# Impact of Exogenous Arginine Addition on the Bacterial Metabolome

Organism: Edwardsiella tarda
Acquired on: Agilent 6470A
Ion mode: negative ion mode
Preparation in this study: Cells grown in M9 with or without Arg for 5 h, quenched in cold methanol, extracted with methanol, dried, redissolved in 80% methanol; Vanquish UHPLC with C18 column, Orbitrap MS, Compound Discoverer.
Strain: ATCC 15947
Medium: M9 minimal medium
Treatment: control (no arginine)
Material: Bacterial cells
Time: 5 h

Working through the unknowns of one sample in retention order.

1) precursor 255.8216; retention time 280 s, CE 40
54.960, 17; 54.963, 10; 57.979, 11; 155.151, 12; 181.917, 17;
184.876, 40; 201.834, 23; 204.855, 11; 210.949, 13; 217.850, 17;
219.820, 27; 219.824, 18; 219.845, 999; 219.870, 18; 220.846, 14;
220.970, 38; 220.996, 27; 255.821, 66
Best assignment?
Reads as inorganic or metal-containing ion. (p = 0.80)

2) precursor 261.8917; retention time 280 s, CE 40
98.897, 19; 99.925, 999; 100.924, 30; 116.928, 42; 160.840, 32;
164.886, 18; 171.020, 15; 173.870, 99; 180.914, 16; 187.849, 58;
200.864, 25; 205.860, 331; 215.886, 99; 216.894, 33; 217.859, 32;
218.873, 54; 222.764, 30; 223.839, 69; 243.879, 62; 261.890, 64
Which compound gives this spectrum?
Reads as inorganic or metal-containing ion. (p = 0.80) The spectrum may be mixed.

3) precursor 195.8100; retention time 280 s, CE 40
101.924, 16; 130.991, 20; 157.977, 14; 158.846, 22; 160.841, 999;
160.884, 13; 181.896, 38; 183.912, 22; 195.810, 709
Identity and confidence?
Reads as inorganic or metal-containing ion. (p = 0.80)

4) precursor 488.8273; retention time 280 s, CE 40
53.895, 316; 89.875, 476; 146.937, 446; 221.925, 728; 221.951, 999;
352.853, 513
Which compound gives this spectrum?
Reads as inorganic or metal-containing ion. (p = 0.65)

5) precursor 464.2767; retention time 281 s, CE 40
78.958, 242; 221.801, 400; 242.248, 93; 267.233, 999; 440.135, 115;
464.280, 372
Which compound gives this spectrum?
Tentatively the lipid LPE 17:1 (C22H44NO7P, [M-H]-). (p = 0.62).
Peaks: m/z 78.958 O3P-; m/z 242.248 C15H32NO-; m/z 267.233 C17H31O2-; m/z 464.280 C22H43NO7P- precursor

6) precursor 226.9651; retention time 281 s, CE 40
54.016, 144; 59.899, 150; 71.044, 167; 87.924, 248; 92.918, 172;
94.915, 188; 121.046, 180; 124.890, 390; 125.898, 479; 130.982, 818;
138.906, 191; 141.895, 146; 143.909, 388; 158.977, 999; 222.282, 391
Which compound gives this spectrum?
Reads as inorganic or metal-containing ion. (p = 0.80)

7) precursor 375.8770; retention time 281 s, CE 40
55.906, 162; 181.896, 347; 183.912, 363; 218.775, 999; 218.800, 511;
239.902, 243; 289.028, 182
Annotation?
Reads as inorganic or metal-containing ion. (p = 0.65)

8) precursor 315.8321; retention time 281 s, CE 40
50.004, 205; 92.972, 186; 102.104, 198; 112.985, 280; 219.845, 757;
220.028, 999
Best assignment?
Reads as inorganic or metal-containing ion. (p = 0.80)

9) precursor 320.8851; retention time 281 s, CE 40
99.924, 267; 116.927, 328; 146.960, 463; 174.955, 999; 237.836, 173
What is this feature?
Reads as inorganic or metal-containing ion. (p = 0.80)

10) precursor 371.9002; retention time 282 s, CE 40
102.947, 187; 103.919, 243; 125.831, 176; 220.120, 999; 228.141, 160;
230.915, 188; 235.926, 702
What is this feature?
Reads as inorganic or metal-containing ion. (p = 0.65)

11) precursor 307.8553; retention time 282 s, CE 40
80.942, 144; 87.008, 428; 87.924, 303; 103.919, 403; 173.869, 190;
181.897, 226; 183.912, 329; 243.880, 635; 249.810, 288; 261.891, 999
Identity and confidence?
Reads as inorganic or metal-containing ion. (p = 0.80)

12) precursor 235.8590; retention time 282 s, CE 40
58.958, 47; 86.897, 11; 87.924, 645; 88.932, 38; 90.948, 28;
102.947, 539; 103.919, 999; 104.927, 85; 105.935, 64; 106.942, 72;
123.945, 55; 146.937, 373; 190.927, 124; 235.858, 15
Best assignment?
Reads as inorganic or metal-containing ion. (p = 0.80) The spectrum may be mixed.

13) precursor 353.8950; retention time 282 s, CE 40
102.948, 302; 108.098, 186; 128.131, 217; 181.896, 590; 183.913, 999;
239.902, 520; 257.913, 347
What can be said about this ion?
Reads as inorganic or metal-containing ion. (p = 0.80)

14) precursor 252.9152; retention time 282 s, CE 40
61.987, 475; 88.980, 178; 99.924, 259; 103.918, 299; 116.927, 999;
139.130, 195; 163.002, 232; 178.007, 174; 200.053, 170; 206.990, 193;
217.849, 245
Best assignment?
Reads as inorganic or metal-containing ion. (p = 0.80) The spectrum may be mixed.

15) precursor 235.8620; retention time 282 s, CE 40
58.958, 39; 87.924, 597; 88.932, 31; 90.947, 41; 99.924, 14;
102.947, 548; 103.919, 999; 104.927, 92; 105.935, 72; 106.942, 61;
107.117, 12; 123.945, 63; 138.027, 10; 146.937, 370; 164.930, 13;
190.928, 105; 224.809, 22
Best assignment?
Reads as inorganic or metal-containing ion. (p = 0.80) The spectrum may be mixed.

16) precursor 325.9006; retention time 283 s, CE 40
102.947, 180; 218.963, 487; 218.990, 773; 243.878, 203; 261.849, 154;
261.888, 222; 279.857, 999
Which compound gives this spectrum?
Reads as inorganic or metal-containing ion. (p = 0.65) The spectrum may be mixed.
